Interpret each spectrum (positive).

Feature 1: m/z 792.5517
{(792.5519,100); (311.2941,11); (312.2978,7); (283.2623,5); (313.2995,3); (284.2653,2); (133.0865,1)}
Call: Best ion formula, uncertain: C45H79NO8P+. This scan alone may not settle the call. Retention 8.0 min.

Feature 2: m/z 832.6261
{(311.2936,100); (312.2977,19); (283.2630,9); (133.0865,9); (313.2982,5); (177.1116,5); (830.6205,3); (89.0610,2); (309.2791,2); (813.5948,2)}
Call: Best ion formula, uncertain: C42H88NO14+. The selected precursor is its M+2 isotope peak. Retention 8.0 min.

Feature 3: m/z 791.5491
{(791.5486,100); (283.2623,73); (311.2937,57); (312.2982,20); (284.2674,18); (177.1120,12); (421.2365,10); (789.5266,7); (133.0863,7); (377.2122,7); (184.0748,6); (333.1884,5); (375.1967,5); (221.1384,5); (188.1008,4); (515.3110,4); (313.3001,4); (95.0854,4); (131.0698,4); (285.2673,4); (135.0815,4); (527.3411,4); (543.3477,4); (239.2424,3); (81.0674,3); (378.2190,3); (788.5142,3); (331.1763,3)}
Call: Best ion formula, uncertain: C40H80NaO13+. Another ion of the same compound would help confirm this. Retention 8.0 min.
Assigned peaks: 95.0854 = C7H11+; 131.0698 = C6H11O3+; 135.0815 = C9H11O+; 177.1120 = C8H17O4+; 221.1384 = C10H21O5+; 331.1763 = C16H27O7+; 333.1884 = C14H30NaO7+; 377.2122 = C25H29O3+; 527.3411 = C25H51O11+; 543.3477 = C27H52NaO9+; 791.5486 = C40H80NaO13+ (precursor)

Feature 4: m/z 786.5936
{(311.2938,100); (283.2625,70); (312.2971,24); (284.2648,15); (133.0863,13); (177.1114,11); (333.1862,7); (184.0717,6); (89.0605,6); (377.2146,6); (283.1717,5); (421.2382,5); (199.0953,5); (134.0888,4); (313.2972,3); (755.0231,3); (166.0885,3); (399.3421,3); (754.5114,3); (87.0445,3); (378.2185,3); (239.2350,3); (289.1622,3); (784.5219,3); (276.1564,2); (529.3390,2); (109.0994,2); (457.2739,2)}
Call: [M+NH4]+ of C40H80O13; a weak lead is CCCCCCCCCCCCCCCCCC(=O)OCCOCCOCCOCCOCCOCCOCCOCCOCCOCCOCCO or something close to it. Retention 8.0 min.
Assigned peaks: 89.0605 = C4H9O2+; 177.1114 = C8H17O4+; 199.0953 = C10H15O4+; 333.1862 = C23H25O2+
Candidates for C40H80O13 [M+NH4]+, with the chance of each: CCCCCCCCCCCCCCCCCC(=O)OCCOCCOCCOCCOCCOCCOCCOCCOCCOCCOCCO: 58%; not listed: 42%

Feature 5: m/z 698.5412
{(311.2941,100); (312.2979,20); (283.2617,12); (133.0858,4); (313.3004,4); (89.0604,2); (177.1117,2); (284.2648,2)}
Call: [M+NH4]+ of C36H72O11; probably CCCCCCCCCCCCCCCCCC(=O)OCCOCCOCCOCCOCCOCCOCCOCCOCCO or a near isomer. Class: Fatty Acyls. Retention 8.0 min.
Candidates for C36H72O11 [M+NH4]+, with the chance of each: CCCCCCCCCCCCCCCCCC(=O)OCCOCCOCCOCCOCCOCCOCCOCCOCCO: 72%; not listed: 28%

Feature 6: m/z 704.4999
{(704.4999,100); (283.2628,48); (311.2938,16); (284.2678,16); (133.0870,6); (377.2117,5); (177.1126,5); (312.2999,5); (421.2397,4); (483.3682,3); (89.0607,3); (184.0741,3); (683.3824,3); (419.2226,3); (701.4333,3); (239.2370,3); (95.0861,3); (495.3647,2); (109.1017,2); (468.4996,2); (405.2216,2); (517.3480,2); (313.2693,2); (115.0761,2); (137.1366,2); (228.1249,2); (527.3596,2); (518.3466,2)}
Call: Best ion formula, uncertain: C36H72NaO11+. The selected precursor is its M+1 isotope peak. Retention 8.0 min.

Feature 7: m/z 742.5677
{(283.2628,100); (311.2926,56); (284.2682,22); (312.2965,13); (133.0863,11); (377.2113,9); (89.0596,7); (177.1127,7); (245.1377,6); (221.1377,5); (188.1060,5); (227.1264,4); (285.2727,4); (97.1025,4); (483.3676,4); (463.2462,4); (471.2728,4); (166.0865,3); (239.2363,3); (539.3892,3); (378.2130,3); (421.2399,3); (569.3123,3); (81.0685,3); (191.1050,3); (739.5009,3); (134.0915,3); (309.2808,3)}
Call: C38H80NO12+; most likely C38H76O12 as [M+NH4]+. No structure assigned. Retention 8.0 min.
Assigned peaks: 89.0596 = C4H9O2+; 177.1127 = C8H17O4+; 188.1060 = C12H14NO+; 221.1377 = C10H21O5+; 245.1377 = C12H21O5+
Candidates for C38H76O12 [M+NH4]+, with the chance of each: CCCCCCCCCCCCCCCC(=O)OCCOCCOCCOCCOCCOCCOCCOCCOCCOCCOCC: 27%; CCCCCCCCCCCCCCCCCC(=O)OCCOCCOCCOCCOCCOCCOCCOCCOCCOCCO: 23%; not listed: 50%

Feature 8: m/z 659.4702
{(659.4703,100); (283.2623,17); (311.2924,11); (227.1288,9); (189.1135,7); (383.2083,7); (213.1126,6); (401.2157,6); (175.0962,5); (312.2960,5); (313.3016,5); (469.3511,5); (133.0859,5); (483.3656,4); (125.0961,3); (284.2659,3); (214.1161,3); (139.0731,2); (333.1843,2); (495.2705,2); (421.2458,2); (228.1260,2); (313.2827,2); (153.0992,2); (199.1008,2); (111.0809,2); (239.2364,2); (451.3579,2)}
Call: Best ion formula, uncertain: C34H68NaO10+. Another ion of the same compound would help confirm this. Retention 8.1 min.
Assigned peaks: 111.0809 = C7H11O+; 125.0961 = C8H13O+; 139.0731 = C6H12NaO2+; 175.0962 = C8H15O4+; 189.1135 = C9H17O4+; 213.1126 = C11H17O4+; 227.1288 = C12H19O4+; 239.2364 = C16H31O+; 401.2157 = C18H34NaO8+; 421.2458 = C20H37O9+; 469.3511 = C25H50NaO6+; 483.3656 = C26H52NaO6+; 659.4703 = C34H68NaO10+ (precursor)

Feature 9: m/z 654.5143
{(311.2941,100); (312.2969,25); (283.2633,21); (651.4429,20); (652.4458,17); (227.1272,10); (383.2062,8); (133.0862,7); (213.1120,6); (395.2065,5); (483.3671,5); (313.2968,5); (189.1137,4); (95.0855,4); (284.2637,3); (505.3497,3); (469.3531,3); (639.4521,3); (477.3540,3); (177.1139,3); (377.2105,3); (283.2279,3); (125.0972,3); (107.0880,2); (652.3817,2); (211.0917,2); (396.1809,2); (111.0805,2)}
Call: [M+NH4]+ of C34H68O10; a weak lead is CCCCCCCCCCCCCCCCCC(=O)OCCOCCOCCOCCOCCOCCOCCOCCO or something close to it. Class: Fatty Acyls. Retention 8.1 min.
Assigned peaks: 213.1120 = C11H17O4+; 227.1272 = C12H19O4+
Candidates for C34H68O10 [M+NH4]+, with the chance of each: CCCCCCCCCCCCCCCCCC(=O)OCCOCCOCCOCCOCCOCCOCCOCCO: 52%; CC(C)CCCCCCCCCCCCCCC(=O)OCCOCCOCCOCCOCCOCCOCCOCCO: 6%; not listed: 42%

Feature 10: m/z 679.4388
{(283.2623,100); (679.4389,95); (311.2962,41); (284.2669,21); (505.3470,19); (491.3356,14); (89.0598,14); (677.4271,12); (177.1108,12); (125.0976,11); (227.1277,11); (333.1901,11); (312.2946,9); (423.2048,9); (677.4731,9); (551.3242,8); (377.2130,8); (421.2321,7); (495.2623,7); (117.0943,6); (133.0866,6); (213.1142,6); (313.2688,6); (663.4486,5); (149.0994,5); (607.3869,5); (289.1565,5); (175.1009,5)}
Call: Best ion formula, uncertain: C36H64NaO10+. Retention 8.1 min.
Assigned peaks: 227.1277 = C12H19O4+; 377.2130 = C16H34NaO8+; 505.3470 = C28H50NaO6+; 679.4389 = C36H64NaO10+ (precursor)

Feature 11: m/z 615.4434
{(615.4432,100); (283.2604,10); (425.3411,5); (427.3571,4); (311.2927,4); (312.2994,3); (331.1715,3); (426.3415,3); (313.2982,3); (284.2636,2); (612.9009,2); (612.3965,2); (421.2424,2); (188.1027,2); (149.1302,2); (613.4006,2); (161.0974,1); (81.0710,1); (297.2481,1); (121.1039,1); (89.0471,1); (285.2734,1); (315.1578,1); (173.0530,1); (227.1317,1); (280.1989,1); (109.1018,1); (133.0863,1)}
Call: Ion formula C32H64NaO9+; adduct and structure open. Another ion of the same compound would help confirm this. Retention 8.1 min.

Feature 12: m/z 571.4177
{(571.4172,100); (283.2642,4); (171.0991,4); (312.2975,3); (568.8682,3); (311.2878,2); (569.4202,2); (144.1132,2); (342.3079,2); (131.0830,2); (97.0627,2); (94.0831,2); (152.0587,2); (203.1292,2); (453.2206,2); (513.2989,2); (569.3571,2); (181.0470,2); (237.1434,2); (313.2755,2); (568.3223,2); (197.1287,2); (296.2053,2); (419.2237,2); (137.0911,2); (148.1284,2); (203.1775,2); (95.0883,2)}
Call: Best ion formula, uncertain: C30H60NaO8+. Another ion of the same compound would help confirm this. Retention 8.1 min.

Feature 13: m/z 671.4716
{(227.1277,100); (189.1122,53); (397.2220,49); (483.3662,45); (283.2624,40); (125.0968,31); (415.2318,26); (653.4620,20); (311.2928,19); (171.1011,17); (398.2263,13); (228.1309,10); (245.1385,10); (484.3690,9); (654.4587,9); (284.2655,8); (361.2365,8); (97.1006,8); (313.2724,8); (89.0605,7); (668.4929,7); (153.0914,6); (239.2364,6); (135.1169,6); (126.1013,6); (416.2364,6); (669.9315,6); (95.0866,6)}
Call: Best ion formula, uncertain: C37H67O10+. Retention 8.1 min.
Assigned peaks: 95.0866 = C7H11+; 97.1006 = C7H13+; 125.0968 = C8H13O+; 135.1169 = C10H15+; 153.0914 = C9H13O2+; 171.1011 = C9H15O3+; 189.1122 = C9H17O4+; 227.1277 = C12H19O4+; 239.2364 = C16H31O+; 245.1385 = C12H21O5+; 313.2724 = C19H37O3+; 361.2365 = C22H33O4+; 397.2220 = C21H33O7+; 415.2318 = C21H35O8+; 483.3662 = C28H51O6+; 653.4620 = C37H65O9+ (loss of H2O)

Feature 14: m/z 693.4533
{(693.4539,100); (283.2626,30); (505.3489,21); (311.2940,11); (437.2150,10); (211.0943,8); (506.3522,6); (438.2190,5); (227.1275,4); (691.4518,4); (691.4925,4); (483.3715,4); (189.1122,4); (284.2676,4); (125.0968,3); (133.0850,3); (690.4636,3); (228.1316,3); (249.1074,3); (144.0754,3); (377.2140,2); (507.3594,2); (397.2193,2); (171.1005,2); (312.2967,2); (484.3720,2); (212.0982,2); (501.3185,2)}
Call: Best ion formula, uncertain: C37H66NaO10+. Retention 8.2 min.
Assigned peaks: 125.0968 = C8H13O+; 171.1005 = C9H15O3+; 189.1122 = C9H17O4+; 211.0943 = C9H16NaO4+; 227.1275 = C12H19O4+; 377.2140 = C16H34NaO8+; 397.2193 = C19H34NaO7+; 437.2150 = C21H34NaO8+; 501.3185 = C28H46NaO6+; 505.3489 = C28H50NaO6+; 693.4539 = C37H66NaO10+ (precursor)

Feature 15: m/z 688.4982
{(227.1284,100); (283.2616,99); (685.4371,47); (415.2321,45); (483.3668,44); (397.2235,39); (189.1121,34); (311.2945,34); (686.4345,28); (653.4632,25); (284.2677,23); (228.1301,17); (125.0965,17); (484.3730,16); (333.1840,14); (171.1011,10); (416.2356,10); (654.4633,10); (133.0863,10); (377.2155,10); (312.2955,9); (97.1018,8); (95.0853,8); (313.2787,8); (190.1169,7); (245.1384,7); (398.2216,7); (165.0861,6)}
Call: Best ion formula, uncertain: C37H70NO10+. Retention 8.2 min.
Assigned peaks: 95.0853 = C7H11+; 97.1018 = C7H13+; 125.0965 = C8H13O+; 171.1011 = C9H15O3+; 189.1121 = C9H17O4+; 227.1284 = C12H19O4+; 245.1384 = C12H21O5+; 333.1840 = C23H25O2+; 377.2155 = C18H33O8+; 415.2321 = C21H35O8+; 483.3668 = C28H51O6+; 653.4632 = C37H65O9+ (loss of H2O + NH3)

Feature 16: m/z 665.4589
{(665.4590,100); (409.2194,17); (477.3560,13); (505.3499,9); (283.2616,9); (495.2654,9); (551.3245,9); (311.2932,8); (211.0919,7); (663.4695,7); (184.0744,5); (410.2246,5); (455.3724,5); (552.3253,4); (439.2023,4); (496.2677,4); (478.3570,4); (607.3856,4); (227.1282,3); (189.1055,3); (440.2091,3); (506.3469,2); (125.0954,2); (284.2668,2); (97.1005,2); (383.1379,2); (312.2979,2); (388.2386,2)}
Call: Low-mass fragments fit 97.1005 C7H13+. Retention 8.2 min.

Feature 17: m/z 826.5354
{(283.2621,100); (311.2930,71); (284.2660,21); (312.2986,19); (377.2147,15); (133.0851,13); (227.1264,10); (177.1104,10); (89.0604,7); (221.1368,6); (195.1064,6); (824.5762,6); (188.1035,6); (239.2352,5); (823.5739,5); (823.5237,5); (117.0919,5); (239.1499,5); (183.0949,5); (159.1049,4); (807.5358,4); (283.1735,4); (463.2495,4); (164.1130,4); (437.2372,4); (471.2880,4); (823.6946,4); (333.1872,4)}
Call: Best ion formula, uncertain: C44H76NO13+. This scan alone may not settle the call. Retention 8.2 min.
Assigned peaks: 117.0919 = C6H13O2+; 227.1264 = C12H19O4+; 239.1499 = C10H23O6+; 283.1735 = C12H27O7+; 437.2372 = C20H37O10+

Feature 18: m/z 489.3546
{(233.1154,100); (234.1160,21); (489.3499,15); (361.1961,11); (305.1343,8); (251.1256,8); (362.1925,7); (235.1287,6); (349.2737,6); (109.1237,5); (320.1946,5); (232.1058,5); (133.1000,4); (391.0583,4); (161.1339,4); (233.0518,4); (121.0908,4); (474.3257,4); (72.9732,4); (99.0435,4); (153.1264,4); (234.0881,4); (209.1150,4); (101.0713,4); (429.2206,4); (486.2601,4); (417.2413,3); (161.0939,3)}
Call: C28H50NaO5+; most likely C28H50O5 as [M+Na]+. No structure assigned. This scan alone may not settle the call. Retention 8.3 min.
Assigned peaks: 233.1154 = C12H18NaO3+; 251.1256 = C12H20NaO4+; 305.1343 = C15H22NaO5+; 489.3499 = C28H50NaO5+ (precursor)

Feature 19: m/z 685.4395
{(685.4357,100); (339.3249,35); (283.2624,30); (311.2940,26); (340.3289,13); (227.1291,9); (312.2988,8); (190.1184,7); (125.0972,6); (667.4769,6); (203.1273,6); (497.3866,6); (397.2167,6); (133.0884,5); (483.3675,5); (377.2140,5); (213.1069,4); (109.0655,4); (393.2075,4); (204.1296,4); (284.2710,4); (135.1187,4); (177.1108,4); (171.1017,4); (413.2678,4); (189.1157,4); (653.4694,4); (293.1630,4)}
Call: Low-mass fragments fit 125.0972 C8H13O+, 109.0655 C7H9O+. Retention 8.3 min.

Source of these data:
Species: Homo sapiens
Acquired on: maXis
Sample: treatment: immunosuppressant therapy after organ transplant; clinical group: transplant recipients, chronic illness; method: reverse phase C18, ESI positive, maXis Impact HD; extract: methanol 100%
Data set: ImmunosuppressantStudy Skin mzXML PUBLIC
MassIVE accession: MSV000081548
